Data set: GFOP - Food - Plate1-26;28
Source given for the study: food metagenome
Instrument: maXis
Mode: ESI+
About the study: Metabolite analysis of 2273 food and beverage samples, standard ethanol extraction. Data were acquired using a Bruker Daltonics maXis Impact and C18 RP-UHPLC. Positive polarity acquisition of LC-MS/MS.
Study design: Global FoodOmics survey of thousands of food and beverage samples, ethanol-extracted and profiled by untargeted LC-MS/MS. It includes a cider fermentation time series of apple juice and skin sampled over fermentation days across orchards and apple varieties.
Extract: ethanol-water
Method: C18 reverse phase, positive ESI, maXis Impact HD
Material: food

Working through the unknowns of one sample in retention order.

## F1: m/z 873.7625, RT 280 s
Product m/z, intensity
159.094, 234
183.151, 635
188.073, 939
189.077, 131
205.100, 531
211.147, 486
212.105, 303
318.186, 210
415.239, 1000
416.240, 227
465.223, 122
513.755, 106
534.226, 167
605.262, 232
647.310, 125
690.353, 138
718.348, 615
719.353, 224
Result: Unassigned.

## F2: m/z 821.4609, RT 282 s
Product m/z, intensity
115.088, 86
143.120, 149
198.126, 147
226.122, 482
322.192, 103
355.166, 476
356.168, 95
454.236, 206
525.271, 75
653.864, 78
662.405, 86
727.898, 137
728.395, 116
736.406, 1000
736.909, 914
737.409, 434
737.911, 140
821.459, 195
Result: Fragments with one fitting formula: 143.120 C7H15N2O+, 115.088 C5H11N2O+.

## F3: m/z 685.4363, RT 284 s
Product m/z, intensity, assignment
183.151, 679, C10H19N2O+
184.156, 93, 
211.147, 1000, C11H19N2O2+
212.150, 127, 
217.136, 430, C13H17N2O+
231.174, 365, C16H23O+
245.132, 753, C19H17+
246.136, 130, 
324.232, 513, 
342.185, 321, 
427.276, 107, 
441.313, 803, 
442.315, 211, 
455.270, 413, C25H35N4O4+
456.272, 132, 
568.358, 229, 
588.381, 97, C31H50N5O6+ (C5H7NO lost)
685.438, 579, precursor
Result: Tentatively CCC(C)C(NC(=O)C(NC(=O)C1CCCN1C(=O)C(Cc1ccccc1)NC(=O)C1CCCN1)C(C)CC)C(=O)NC(C(=O)O)C(C)C or a related isomer (C36H56N6O7, [M+H]+). Class: Polypeptides. A better scan would help confirm this. (p = 0.51).
Chance of each structure for C36H56N6O7 [M+H]+: CCC(C)C(NC(=O)C(NC(=O)C1CCCN1C(=O)C(Cc1ccccc1)NC(=O)C1CCCN1)C(C)CC)C(=O)NC(C(=O)O)C(C)C: 13% | something else: 87%

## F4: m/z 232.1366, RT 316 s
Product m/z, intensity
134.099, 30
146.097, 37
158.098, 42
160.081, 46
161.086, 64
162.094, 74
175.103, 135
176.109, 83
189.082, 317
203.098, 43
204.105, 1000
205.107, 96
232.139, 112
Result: Losses from the precursor: C2H4 to 204.105. Ranked ion formulas (unconfirmed): C11H22NO2S+ 0.48.

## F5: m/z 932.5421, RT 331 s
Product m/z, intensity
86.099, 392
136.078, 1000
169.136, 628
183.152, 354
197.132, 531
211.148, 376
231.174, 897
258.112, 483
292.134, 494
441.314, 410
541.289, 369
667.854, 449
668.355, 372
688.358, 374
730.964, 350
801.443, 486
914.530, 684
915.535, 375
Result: Losses from the precursor: H2O to 914.530.

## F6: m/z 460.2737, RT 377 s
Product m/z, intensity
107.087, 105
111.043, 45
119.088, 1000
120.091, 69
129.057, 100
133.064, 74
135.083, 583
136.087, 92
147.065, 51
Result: Ion formula probably C26H38NO6+. A better scan would help confirm this. Some main peaks are unassigned, so the spectrum may be mixed.

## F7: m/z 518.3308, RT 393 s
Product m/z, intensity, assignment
104.109, 218, 
125.001, 42, C2H6O4P+
184.076, 1000, C12H10NO+
185.079, 67, 
258.113, 31, 
335.264, 45, 
500.320, 38, 
518.331, 169, precursor
Result: Ion C26H49NO7P+, likely [M+H]+ of C26H48NO7P; structure open. Class: Glycerophospholipids. (p = 0.89)

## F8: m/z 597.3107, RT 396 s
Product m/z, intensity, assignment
95.088, 30, 
98.986, 52, H4O4P+
155.013, 153, 
173.022, 45, C3H10O6P+
261.040, 45, 
263.240, 49, C18H31O+
335.079, 40, 
337.278, 1000, C21H37O3+
338.281, 227, 
339.284, 30, 
Result: A weak lead: LPI 18:2, C27H49O12P, [M+H]+. A better scan would help confirm this. (p = 0.54)

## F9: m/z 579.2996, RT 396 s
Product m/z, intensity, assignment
95.086, 84, C7H11+
98.986, 134, H4O4P+
109.031, 58, 
109.103, 54, 
135.118, 47, C10H15+
147.119, 37, 
155.013, 1000, 
156.019, 43, 
161.136, 37, 
184.078, 41, 
245.229, 105, C18H29+
263.239, 181, C18H31O+
317.063, 47, 
337.279, 317, 
338.284, 64, 
391.262, 38, 
425.294, 46, C24H41O6+
437.238, 42, 
Result: A weak lead: LPI 18:2, C27H49O12P, [M+H-H2O]+. (p = 0.66)

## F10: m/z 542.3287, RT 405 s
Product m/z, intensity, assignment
104.111, 135, 
146.985, 208, C4H4O4P+
184.076, 1000, 
185.082, 49, C9H13O4+
337.280, 74, 
483.258, 153, 
Result: Ion formula probably C26H50NNaO7P+. Class: Glycerophospholipids. (p = 0.87)

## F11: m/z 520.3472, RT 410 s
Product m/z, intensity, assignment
86.099, 44, 
104.109, 211, 
125.002, 69, C2H6O4P+
184.076, 1000, C12H10NO+
185.079, 67, 
337.278, 36, 
502.337, 38, 
520.346, 188, precursor
Result: Ion C26H51NO7P+, likely [M+H]+ of C26H50NO7P; structure open. (p = 0.98)

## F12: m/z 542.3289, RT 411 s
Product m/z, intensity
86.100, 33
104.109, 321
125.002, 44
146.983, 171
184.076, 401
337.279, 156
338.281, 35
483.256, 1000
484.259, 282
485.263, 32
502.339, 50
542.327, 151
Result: Composition C26H50NNaO7P+; not identified further. Some main peaks are unassigned, so the spectrum may be mixed.

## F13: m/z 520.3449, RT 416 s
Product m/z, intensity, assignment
86.097, 35, 
104.108, 208, C5H14NO+
125.003, 73, 
146.984, 130, C4H4O4P+
184.076, 1000, C12H10NO+
185.079, 117, 
258.114, 30, 
313.280, 88, 
337.278, 86, 
339.294, 295, 
459.258, 69, 
502.334, 40, C26H49NO6P+ (H2O lost)
520.346, 221, 
Result: Ion C26H51NO7P+, likely [M+H]+ of C26H50NO7P; structure open. A better scan would help confirm this. (p = 0.85)

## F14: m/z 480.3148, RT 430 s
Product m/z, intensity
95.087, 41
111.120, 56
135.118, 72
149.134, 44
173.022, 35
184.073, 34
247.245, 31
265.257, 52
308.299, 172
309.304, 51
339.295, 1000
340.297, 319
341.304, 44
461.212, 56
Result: Losses from the precursor: C2H8NO4P to 339.295. Fragments with one fitting formula: 135.118 C10H15+.

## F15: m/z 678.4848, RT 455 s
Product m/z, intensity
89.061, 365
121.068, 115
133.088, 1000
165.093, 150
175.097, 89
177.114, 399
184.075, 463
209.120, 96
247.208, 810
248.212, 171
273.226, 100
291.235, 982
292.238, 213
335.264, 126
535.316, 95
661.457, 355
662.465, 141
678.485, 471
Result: Losses from the precursor: NH3 to 661.457. Fragments with one fitting formula: 89.061 C4H9O2+. Often a marker: 89.061 (polyethylene glycol unit); isomers are possible.

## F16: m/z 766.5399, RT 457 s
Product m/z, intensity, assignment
89.061, 350, C4H9O2+
121.067, 142, C8H9O+
133.087, 1000, C6H13O3+
147.084, 126, 
165.092, 201, C10H13O2+
175.101, 127, 
177.113, 369, C8H17O4+
209.121, 133, 
221.137, 121, 
247.208, 844, C17H27O+
248.212, 140, 
273.226, 132, 
291.235, 910, C19H31O2+
292.238, 268, 
335.259, 181, C21H35O3+
749.513, 364, C39H73O13+ (NH3 lost)
750.517, 158, 
766.539, 795, precursor
Result: Ion formula probably C39H76NO13+. (p = 0.59).
Chance of each structure for C39H72O13 [M+NH4]+: CCCCCCCCCc1ccc(OCCOCCOCCOCCOCCOCCOCCOCCOCCOCCOCCOCCO)cc1: 48% | something else: 52%

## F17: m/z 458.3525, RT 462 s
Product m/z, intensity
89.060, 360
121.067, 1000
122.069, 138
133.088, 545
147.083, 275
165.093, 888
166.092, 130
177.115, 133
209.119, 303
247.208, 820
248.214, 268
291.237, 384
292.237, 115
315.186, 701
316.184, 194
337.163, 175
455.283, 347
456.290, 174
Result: Composition C25H48NO6+; not identified further.

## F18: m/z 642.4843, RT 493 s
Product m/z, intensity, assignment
89.062, 37, 
133.088, 42, C6H13O3+
255.235, 1000, C16H31O2+
256.237, 205, 
Result: [M+NH4]+ of C32H64O11; probably CCCCCCCCCCCCCC(=O)OCCOCCOCCOCCOCCOCCOCCOCCOCCO or a near isomer. Class: Fatty Acyls. (p = 0.73).
Chance of each structure for C32H64O11 [M+NH4]+: CCCCCCCCCCCCCC(=O)OCCOCCOCCOCCOCCOCCOCCOCCOCCO: 73% | something else: 27%

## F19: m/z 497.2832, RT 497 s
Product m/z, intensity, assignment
365.183, 46, 
441.221, 235, C24H35NaO4P+ (C4H8 lost)
442.226, 78, 
497.283, 1000, precursor
Result: Ion C28H43NaO4P+, likely [M+Na]+ of C28H43O4P; structure open. This ion alone may not settle the call. (p = 0.78)

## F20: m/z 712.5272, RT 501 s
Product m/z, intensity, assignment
89.061, 38, 
133.088, 47, C6H13O3+
177.115, 35, 
184.078, 44, C12H10NO+
281.251, 1000, C18H33O2+
282.254, 214, 
Result: Ion C36H74NO12+, likely [M+NH4]+ of C36H70O12; structure open. (p = 0.77).
Chance of each structure for C36H70O12 [M+NH4]+: CCCCCCC=CCCCCCCCC(=O)OCCOCCOCCOCCOCCOCCOCCOCCOCCOCCO (in silico): 19% | something else: 81%

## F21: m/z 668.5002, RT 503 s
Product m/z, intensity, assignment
133.088, 41, C6H13O3+
281.251, 1000, C18H33O2+
282.254, 221, 
622.036, 159, 
Result: Ion C34H70NO11+, likely [M+NH4]+ of C34H66O11; structure open. A better scan would help confirm this. (p = 0.70)

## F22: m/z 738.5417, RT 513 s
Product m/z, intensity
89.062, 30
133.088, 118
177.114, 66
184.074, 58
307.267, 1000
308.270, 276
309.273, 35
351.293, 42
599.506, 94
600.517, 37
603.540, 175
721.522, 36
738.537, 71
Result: Ranked ion formulas (unconfirmed): C40H78NNaO7P+ 0.15.

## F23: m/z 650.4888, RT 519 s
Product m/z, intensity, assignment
133.087, 40, 
307.266, 1000, C20H35O2+
308.269, 228, 
646.901, 62, 
647.396, 70, 
Result: Ion C34H68NO10+, likely [M+NH4]+ of C34H64O10; structure open. (p = 0.77).
Chance of each structure for C34H64O10 [M+NH4]+: CCCCCC=CCC=CCCCCCCCC(=O)OCCOCCOCCOCCOCCOCCOCCOCCO (in silico): 19% | something else: 81%

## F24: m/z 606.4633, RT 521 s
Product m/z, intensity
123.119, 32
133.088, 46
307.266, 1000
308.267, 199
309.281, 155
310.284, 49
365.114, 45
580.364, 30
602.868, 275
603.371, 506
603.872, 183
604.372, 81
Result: Ion formula probably C32H64NO9+. A better scan would help confirm this. Some main peaks are unassigned, so the spectrum may be mixed.

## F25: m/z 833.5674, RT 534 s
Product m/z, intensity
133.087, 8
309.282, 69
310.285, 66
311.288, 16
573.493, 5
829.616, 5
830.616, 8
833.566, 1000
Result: Ion formula probably C42H82NaO14+. This ion alone may not settle the call.
